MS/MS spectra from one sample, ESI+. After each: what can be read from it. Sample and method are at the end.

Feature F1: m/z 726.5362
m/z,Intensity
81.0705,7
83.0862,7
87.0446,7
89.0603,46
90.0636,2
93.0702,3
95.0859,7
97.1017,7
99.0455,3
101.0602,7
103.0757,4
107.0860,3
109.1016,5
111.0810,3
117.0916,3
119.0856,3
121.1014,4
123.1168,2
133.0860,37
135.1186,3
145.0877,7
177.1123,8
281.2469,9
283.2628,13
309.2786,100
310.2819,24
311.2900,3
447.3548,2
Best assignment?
Best ion formula, uncertain: C37H76NO12+. Observed at 5.8 min.
Peaks:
- 81.0705: C6H9+
- 83.0862: C6H11+
- 87.0446: C4H7O2+
- 89.0603: C4H9O2+
- 95.0859: C7H11+
- 97.1017: C7H13+
- 101.0602: C5H9O2+
- 103.0757: C5H11O2+
- 109.1016: C8H13+
- 121.1014: C9H13+
- 133.0860: C6H13O3+
- 177.1123: C8H17O4+
- 281.2469: C18H33O2+
- 283.2628: C18H35O2+
- 309.2786: C20H37O2+

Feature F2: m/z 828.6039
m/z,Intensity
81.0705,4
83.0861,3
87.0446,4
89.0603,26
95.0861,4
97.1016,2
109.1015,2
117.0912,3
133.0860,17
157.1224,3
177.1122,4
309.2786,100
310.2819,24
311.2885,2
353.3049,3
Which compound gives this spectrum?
Tentatively CCCCCCCCC=CCCCCCCCC(=O)OCCOCCOCCOCCOCCOCCOCCOCCOCCOCCOCCOCCO or a related isomer (C42H82O14, [M+NH4]+). Observed at 5.8 min.
Ranked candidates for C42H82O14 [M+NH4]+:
- CCCCCCCCC=CCCCCCCCC(=O)OCCOCCOCCOCCOCCOCCOCCOCCOCCOCCOCCOCCO 68%
- not listed 32%
Peaks:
- 87.0446: C4H7O2+
- 89.0603: C4H9O2+
- 95.0861: C7H11+
- 133.0860: C6H13O3+
- 177.1122: C8H17O4+
- 309.2786: C20H37O2+

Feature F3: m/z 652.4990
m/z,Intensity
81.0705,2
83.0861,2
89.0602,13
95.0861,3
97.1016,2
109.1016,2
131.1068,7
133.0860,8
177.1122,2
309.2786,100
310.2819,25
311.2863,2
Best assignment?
Tentatively CCCCCCCCC=CCCCCCCCC(=O)OCCOCCOCCOCCOCCOCCOCCOCCO or a related isomer (C34H66O10, [M+NH4]+). Observed at 5.9 min.
Ranked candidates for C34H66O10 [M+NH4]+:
- CCCCCCCCC=CCCCCCCCC(=O)OCCOCCOCCOCCOCCOCCOCCOCCO 59%
- not listed 41%
Peaks:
- 131.1068: C7H15O2+
- 309.2786: C20H37O2+

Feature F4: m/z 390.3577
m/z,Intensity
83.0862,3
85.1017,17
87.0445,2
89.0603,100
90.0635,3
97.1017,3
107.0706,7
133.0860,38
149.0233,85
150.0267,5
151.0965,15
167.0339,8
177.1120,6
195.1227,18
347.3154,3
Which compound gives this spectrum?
Best ion formula, uncertain: C22H48NO4+. Observed at 5.9 min.
Peaks:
- 85.1017: C6H13+
- 107.0706: C4H11O3+
- 151.0965: C6H15O4+

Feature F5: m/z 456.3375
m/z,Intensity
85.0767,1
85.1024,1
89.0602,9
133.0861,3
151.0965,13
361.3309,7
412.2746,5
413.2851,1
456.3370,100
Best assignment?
Small ions: 89.0602 C4H9O2+, 85.0767 C4H9N2+. Possible markers: 89.0602 (polyethylene glycol unit). Observed at 6.2 min.

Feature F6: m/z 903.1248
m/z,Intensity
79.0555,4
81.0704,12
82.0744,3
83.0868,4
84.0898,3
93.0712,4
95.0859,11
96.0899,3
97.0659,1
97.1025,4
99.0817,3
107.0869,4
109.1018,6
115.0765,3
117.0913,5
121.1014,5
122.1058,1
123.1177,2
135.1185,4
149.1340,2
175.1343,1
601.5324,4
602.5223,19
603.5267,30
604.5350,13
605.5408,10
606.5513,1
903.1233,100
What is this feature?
Small ions: 123.1177 C9H15+, 121.1014 C9H13+, 117.0913 C6H13O2+, 109.1018 C8H13+, 95.0859 C7H11+, 81.0704 C6H9+. Observed at 7.5 min.

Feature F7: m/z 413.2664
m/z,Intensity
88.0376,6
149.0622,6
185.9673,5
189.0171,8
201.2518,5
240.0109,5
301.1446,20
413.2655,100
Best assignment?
Best ion formula, uncertain: C24H38NaO4+. Observed at 8.7 min.

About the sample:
Source: Homo sapiens
Acquired on: Q Exactive
Preparation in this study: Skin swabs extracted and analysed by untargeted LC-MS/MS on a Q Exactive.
Sample: material: skin swab
Project: MS Person Group 2
Tags: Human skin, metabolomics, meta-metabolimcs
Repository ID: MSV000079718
